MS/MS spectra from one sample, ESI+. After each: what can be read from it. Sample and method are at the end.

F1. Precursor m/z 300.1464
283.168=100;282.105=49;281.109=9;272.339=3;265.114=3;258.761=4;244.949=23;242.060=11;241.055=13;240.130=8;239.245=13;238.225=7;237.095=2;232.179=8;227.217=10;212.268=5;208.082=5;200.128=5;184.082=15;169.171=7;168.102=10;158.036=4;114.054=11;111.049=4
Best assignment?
Losses from the precursor: C5H8O4 to 168.102. By mass alone: 169.171 C10H21N2+. Elutes at 1536 s.

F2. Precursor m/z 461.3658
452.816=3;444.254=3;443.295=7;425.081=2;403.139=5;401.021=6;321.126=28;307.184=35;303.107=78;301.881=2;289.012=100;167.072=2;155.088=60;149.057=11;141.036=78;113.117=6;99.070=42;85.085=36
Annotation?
Tentative composition C29H49O4+. This scan alone may not settle the call. Much of the strong signal is not assigned to this ion. Elutes at 1623 s.

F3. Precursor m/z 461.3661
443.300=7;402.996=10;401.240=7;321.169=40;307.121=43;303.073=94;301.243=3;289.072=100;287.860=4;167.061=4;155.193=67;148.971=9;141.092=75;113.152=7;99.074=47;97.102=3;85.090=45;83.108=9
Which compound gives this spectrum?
Tentative composition C29H49O4+. This scan alone may not settle the call. Much of the strong signal is not assigned to this ion. Elutes at 1710 s.

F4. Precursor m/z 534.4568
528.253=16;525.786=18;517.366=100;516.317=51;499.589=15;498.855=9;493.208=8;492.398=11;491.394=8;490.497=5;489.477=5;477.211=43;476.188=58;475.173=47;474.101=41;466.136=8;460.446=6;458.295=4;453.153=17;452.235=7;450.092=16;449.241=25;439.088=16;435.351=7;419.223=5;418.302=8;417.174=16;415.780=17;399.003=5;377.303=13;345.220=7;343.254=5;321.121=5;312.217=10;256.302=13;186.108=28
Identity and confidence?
Tentative composition C33H60NO4+. This scan alone may not settle the call. Much of the strong signal is not assigned to this ion. Elutes at 1810 s.

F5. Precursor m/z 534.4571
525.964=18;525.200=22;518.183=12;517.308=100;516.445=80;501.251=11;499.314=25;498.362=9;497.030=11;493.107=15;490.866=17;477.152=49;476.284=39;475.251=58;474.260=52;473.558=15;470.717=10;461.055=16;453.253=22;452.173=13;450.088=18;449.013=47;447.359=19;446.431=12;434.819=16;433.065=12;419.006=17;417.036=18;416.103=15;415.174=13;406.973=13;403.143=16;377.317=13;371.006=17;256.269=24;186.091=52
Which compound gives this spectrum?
Tentative composition C33H60NO4+. This scan alone may not settle the call. Much of the strong signal is not assigned to this ion. Elutes at 1854 s.

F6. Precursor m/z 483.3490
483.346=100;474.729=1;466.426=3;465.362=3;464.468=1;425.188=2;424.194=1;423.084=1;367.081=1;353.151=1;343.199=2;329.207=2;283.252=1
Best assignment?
Tentative composition C29H48NaO4+. This ion alone may not settle the call. Elutes at 1910 s.

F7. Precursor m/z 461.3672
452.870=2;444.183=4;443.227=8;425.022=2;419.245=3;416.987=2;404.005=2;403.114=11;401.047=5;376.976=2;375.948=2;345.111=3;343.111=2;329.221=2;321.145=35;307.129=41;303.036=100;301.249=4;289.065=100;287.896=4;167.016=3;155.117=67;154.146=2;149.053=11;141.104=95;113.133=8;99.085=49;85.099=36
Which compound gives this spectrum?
By mass alone: 141.104 C7H13N2O+, 113.133 C8H17+. Elutes at 1913 s.

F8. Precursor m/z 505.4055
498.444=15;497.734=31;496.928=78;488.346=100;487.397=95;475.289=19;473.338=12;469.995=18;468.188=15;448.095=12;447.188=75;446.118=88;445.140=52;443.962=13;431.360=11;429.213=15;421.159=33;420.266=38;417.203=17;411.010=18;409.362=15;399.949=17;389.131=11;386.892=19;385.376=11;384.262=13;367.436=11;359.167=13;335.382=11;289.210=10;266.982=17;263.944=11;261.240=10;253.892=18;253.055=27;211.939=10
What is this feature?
Losses from the precursor: H2O to 487.397. Elutes at 1937 s.

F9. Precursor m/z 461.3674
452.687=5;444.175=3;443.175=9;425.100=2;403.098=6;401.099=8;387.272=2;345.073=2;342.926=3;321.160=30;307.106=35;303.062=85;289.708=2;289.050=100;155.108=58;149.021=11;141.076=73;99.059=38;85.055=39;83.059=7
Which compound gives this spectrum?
By mass alone: 155.108 C9H15O2+, 141.076 C5H9N4O+. Elutes at 1957 s.

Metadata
Instrument: LTQ Velos ETD
Method: lipidomics LC-MS/MS positive mode
Run type: blank
Study: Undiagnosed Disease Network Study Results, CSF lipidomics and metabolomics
